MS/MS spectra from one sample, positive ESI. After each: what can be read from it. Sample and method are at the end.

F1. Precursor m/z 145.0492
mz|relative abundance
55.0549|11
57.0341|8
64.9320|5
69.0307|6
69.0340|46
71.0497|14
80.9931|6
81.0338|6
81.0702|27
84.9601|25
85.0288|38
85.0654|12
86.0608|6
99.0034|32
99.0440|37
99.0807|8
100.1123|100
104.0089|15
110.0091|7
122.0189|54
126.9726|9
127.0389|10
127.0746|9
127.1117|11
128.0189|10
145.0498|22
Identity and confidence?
The ion is C6H9O4+. Much of the strong signal is not assigned to this ion. It comes off at 325 s.

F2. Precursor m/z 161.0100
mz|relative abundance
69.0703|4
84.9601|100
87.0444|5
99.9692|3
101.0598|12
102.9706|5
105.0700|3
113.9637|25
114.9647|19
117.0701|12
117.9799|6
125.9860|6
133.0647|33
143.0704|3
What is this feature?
Reads as inorganic or metal-containing ion. It comes off at 425 s.

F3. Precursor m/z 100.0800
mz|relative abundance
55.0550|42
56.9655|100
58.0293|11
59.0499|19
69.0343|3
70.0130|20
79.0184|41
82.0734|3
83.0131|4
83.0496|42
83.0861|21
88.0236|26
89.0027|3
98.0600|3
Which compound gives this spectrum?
No annotation. It comes off at 416 s.

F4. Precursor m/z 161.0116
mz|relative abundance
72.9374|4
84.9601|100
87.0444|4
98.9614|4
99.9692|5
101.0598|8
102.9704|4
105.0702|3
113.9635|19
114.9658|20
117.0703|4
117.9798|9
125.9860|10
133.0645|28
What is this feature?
Reads as inorganic or metal-containing ion. It comes off at 323 s.

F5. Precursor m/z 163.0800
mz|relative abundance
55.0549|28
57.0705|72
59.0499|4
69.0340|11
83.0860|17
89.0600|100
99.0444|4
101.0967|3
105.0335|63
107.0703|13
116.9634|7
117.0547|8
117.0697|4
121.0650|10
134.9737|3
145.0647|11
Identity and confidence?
Low-mass fragments fit 89.0600 C4H9O2+, 83.0860 C6H11+, 57.0705 C4H9+. It comes off at 225 s.

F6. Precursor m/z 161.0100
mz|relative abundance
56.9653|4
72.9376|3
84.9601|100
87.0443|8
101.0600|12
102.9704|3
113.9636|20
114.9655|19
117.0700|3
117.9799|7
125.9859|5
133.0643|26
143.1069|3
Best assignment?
Reads as inorganic or metal-containing ion. It comes off at 277 s.

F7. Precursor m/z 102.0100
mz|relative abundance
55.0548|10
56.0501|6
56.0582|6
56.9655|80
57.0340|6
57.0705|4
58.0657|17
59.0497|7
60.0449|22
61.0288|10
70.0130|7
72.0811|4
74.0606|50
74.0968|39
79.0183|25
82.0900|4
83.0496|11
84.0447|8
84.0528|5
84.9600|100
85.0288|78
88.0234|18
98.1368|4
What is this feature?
Low-mass fragments fit 79.0183 C5H3O+. It comes off at 242 s.

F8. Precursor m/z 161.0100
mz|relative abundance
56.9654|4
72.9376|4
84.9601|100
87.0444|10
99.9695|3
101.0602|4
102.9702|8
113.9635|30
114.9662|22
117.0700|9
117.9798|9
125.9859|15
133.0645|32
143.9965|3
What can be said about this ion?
Reads as inorganic or metal-containing ion. It comes off at 347 s.

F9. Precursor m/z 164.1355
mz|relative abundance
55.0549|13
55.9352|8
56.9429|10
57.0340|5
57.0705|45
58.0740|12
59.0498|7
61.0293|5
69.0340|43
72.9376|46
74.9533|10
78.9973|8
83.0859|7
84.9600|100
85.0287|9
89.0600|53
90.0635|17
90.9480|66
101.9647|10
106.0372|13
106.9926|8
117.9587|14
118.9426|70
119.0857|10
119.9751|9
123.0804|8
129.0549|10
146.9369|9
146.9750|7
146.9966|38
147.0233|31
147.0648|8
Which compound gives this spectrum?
Unknown. It comes off at 225 s.

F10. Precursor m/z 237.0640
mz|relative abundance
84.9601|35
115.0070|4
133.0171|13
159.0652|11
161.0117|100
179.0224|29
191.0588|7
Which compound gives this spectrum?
Probably not a sample metabolite as such: calcium adduct ion, CaC7H17O6+. It comes off at 352 s.

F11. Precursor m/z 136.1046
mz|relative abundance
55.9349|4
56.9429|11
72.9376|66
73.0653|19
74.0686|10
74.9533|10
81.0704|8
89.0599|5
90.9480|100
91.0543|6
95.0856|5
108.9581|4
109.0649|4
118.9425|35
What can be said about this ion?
The ion is C6H15O3+. What was isolated is the M+1 isotope of that ion. It comes off at 317 s.

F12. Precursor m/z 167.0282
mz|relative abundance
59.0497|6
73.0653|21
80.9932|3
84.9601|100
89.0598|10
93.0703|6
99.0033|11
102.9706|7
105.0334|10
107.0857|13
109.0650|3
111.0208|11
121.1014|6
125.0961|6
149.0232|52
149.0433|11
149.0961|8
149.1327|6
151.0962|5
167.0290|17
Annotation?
No confident match or formula. It comes off at 355 s.

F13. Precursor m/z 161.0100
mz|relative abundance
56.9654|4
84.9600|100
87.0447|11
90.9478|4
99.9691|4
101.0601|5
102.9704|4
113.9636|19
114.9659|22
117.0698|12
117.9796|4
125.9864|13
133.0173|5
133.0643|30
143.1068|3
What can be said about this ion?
Reads as inorganic or metal-containing ion. It comes off at 380 s.

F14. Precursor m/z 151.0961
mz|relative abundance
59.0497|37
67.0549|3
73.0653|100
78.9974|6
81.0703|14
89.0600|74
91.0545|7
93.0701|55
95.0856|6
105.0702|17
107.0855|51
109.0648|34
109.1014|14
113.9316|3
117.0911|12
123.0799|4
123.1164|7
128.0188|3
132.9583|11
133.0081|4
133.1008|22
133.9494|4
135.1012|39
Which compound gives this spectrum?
C6H15O4+; most likely C6H14O4 as [M+H]+. No structure assigned. It comes off at 360 s.

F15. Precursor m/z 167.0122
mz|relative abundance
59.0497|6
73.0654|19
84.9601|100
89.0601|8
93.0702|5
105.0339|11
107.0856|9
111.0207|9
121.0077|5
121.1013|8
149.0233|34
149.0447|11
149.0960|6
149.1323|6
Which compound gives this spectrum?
Low-mass fragments fit 59.0497 C3H7O+. It comes off at 319 s.

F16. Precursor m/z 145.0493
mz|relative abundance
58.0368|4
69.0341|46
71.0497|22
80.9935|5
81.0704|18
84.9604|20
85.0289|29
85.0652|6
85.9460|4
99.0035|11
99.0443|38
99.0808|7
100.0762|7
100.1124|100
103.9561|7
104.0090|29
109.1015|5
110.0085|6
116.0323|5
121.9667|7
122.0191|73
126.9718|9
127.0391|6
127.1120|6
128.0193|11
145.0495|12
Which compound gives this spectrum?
The ion is C6H9O4+. It comes off at 281 s.

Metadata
Listed for the study as a whole: Bacteria, Fungi
Instrument: Q Exactive Plus
Sample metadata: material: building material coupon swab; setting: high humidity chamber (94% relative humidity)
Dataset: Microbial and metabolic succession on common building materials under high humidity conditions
